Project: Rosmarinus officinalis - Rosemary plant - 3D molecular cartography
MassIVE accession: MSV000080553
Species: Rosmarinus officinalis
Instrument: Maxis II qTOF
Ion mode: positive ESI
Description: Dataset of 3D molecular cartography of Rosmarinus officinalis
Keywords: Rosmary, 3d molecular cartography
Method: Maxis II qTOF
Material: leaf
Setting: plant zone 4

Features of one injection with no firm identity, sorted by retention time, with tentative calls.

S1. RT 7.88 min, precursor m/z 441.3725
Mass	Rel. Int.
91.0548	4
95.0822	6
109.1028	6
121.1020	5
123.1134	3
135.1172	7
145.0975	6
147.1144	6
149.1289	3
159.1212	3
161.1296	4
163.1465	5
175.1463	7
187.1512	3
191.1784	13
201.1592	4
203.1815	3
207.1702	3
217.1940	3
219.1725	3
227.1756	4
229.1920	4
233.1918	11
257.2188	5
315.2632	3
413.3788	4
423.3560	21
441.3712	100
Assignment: Composition C30H49O2+; not identified further.

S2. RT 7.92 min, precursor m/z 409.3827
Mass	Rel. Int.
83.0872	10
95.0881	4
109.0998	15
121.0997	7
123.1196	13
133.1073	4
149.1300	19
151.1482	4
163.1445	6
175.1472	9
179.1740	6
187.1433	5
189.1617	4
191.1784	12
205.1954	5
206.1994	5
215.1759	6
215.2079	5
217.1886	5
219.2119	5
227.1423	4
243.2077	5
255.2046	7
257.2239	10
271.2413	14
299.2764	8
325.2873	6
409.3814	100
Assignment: Composition C30H49+; not identified further. A better scan would help confirm this.

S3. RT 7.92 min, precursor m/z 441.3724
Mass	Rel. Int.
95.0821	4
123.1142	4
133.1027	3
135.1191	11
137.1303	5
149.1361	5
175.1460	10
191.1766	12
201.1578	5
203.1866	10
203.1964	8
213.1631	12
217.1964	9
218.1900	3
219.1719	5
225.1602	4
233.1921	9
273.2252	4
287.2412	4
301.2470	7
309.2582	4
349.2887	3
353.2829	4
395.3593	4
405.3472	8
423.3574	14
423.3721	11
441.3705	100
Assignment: Best ion formula, uncertain: C30H49O2+. A better scan would help confirm this.

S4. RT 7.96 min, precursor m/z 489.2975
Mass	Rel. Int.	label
307.1659	25	C19H24NaO2+
353.1703	100	C20H26NaO4+
489.2992	31	C30H42NaO4+ (precursor)
Assignment: Ion C30H42NaO4+, likely [M+Na]+ of C30H42O4; structure open. This ion alone may not settle the call. (p = 0.73)

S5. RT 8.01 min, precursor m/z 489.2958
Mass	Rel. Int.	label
93.0712	4
251.7532	2
263.2399	3
297.7261	1
307.1643	21	C19H24NaO2+
308.1231	2
335.2074	3
352.3794	4
353.1715	58
353.2419	4	C22H34NaO2+
355.1887	13
371.1773	4
372.1861	2
481.9752	3
489.2957	100	C30H42NaO4+ (precursor)
Assignment: Ion C30H42NaO4+, likely [M+Na]+ of C30H42O4; structure open. This ion alone may not settle the call. (p = 0.77)

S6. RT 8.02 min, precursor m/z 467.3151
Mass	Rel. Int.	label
81.0690	16	C6H9+
183.0706	6
189.1290	15
191.0998	16
197.1015	10
215.1079	33	C14H15O2+
217.1254	10
225.1245	8
229.1143	24
257.2078	9
261.1283	11
267.1734	10	C19H23O+
270.3117	10
271.1230	3
285.1854	50	C19H25O2+
331.1892	100	C20H27O4+
332.3925	6
421.3112	11	C29H41O2+ (loss of CH2O2)
Assignment: Best ion formula, uncertain: C30H43O4+. (p = 0.55)

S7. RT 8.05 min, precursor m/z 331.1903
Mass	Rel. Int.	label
165.0953	4
169.1013	7	C13H13+
173.0574	13
177.0898	4
182.1149	4
191.1088	10
197.0920	13
197.1323	6	C15H17+
199.0759	4
201.0920	4	C13H13O2+
202.0952	4
205.1250	5
215.1051	26	C14H15O2+
217.1256	5
225.1288	15	C16H17O+
227.1061	5	C15H15O2+
229.1178	6
243.1366	9	C16H19O2+ (loss of C4H8O2)
257.1937	4
267.1713	25
271.1326	4
285.1846	100	C19H25O2+ (loss of CH2O2)
285.2291	5
286.1773	4
289.1375	10
303.1901	17
313.1822	4
331.1890	65	C20H27O4+ (precursor)
Assignment: Ion C20H27O4+, likely [M+H]+ of C20H26O4; structure open. Likely class: Prenol lipids. A better scan would help confirm this. (p = 0.75).
Ranked candidates for C20H26O4 [M+H]+: Carnosol, CC(C)c1cc2c(c(O)c1O)C13CCCC(C)(C)C1CC2OC3=O 0.20; CC(C)c1cc(O)c2c(c1O)C1CC3C(C)(C)CCCC23C(=O)O1 0.05; not listed 0.75

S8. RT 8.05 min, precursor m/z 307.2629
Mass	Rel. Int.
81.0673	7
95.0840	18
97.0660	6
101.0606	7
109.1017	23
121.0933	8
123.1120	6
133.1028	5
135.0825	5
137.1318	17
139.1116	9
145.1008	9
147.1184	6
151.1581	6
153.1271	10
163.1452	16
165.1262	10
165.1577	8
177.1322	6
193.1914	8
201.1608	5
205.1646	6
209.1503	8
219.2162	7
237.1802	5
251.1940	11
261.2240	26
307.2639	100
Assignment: Composition C20H35O2+; not identified further.

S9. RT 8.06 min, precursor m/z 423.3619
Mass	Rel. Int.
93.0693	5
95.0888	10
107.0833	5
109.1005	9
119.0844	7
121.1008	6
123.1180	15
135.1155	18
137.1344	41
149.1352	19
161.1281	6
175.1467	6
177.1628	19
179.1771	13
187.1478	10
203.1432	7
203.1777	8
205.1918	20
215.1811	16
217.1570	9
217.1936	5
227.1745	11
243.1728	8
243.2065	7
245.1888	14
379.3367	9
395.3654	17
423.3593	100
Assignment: Composition C30H47O+; not identified further.

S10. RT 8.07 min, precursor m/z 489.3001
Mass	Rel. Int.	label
307.1642	15	C19H24NaO2+
353.1716	38
354.1756	1
371.1852	4
489.2985	100	C30H42NaO4+ (precursor)
Assignment: Ion C30H42NaO4+, likely [M+Na]+ of C30H42O4; structure open. This ion alone may not settle the call. (p = 0.77)

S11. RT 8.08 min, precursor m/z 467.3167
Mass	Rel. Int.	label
81.0749	3
137.1351	16
173.0598	2
191.1054	3
197.0968	5	C14H13O+
203.1011	3
215.1089	18
225.1248	11
229.1227	3
242.1282	3
243.1374	12	C16H19O2+
245.1561	4
261.1101	4	C15H17O4+
267.1733	12	C19H23O+
271.1432	3
285.1850	54	C19H25O2+
286.2162	3
303.1927	11	C19H27O3+
331.1892	100	C20H27O4+
332.2004	4
421.2995	3
Assignment: Ion C30H43O4+, likely [M+H]+ of C30H42O4; structure open. (p = 0.83)

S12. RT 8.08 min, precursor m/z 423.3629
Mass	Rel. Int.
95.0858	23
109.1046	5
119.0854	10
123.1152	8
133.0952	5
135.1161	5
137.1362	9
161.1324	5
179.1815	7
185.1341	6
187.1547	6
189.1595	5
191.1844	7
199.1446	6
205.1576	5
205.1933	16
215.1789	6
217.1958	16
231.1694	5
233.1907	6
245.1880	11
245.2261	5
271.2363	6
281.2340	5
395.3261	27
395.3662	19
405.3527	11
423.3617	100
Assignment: Best ion formula, uncertain: C30H47O+.

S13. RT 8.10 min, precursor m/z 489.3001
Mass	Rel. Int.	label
307.1663	18	C19H24NaO2+
353.1717	80
354.1726	2
371.1820	8
489.2988	100	C30H42NaO4+ (precursor)
Assignment: Ion C30H42NaO4+, likely [M+Na]+ of C30H42O4; structure open. This ion alone may not settle the call. (p = 0.77)

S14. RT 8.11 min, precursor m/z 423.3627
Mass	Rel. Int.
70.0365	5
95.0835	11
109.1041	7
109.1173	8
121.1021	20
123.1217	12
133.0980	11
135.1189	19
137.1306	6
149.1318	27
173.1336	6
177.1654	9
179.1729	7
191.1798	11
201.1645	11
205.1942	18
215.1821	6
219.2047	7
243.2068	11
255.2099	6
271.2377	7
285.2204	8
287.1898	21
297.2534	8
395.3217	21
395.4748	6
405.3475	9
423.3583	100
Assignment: Best ion formula, uncertain: C30H47O+.

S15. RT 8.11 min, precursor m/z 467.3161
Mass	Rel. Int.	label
81.0692	3
137.1316	13	C10H17+
173.0650	6
175.0694	2
191.1029	4
196.8367	2
197.0963	3
214.0958	2
215.1035	14
225.1352	5
229.1275	3
245.1519	6	C16H21O2+
257.1923	3
261.1544	2
267.1722	11	C19H23O+
267.2096	4
271.1774	4
285.1848	54	C19H25O2+
285.2339	2
286.7770	2
297.1883	2
303.1909	8
303.2333	2
313.1797	2
331.1896	100	C20H27O4+
421.3152	6
Assignment: Ion C30H43O4+, likely [M+H]+ of C30H42O4; structure open. (p = 0.81)

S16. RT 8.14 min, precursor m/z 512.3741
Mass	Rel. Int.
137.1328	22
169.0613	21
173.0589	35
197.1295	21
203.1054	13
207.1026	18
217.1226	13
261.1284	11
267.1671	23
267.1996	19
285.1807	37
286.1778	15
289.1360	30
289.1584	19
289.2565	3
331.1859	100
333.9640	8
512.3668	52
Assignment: By mass alone: 137.1328 C10H17+. Candidate ion formulas, none certain: C25H55NO7P+ (score 0.08, explains 82%). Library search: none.

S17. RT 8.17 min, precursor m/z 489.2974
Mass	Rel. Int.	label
266.7837	2
307.1657	35	C19H24NaO2+
353.1710	84	C20H26NaO4+
354.1725	4
371.1847	4
489.2964	100	C30H42NaO4+ (precursor)
Assignment: Ion C30H42NaO4+, likely [M+Na]+ of C30H42O4; structure open. This ion alone may not settle the call. (p = 0.79)

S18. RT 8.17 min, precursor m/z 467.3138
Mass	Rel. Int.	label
95.0862	3
137.1317	8	C10H17+
181.0643	2
183.1138	2
185.0882	2
187.0678	3
187.1059	2
191.1065	5	C12H15O2+
197.1071	4
199.1162	3
211.1112	3
215.1044	22
225.1269	7	C16H17O+
229.1182	4
241.1152	2
243.1364	10	C16H19O2+
257.1218	3
257.2086	3
261.1605	2
267.1786	18
281.1654	2
285.1847	63	C19H25O2+
289.1397	11
303.1924	16
313.1801	6	C20H25O3+
331.1892	100	C20H27O4+
332.2038	4
421.3133	3
Assignment: Ion C30H43O4+, likely [M+H]+ of C30H42O4; structure open. (p = 0.82)

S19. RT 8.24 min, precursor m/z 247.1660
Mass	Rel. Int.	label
124.0863	100	C6H10N3+
148.0870	8	C8H10N3+ (loss of C4H9N3)
165.1099	13
176.1416	3
189.1137	3
206.1404	8	C10H16N5+ (loss of C2H3N)
230.1367	3
247.1643	24	C12H19N6+ (precursor)
Assignment: Best ion formula, uncertain: C12H19N6+. (p = 0.74)
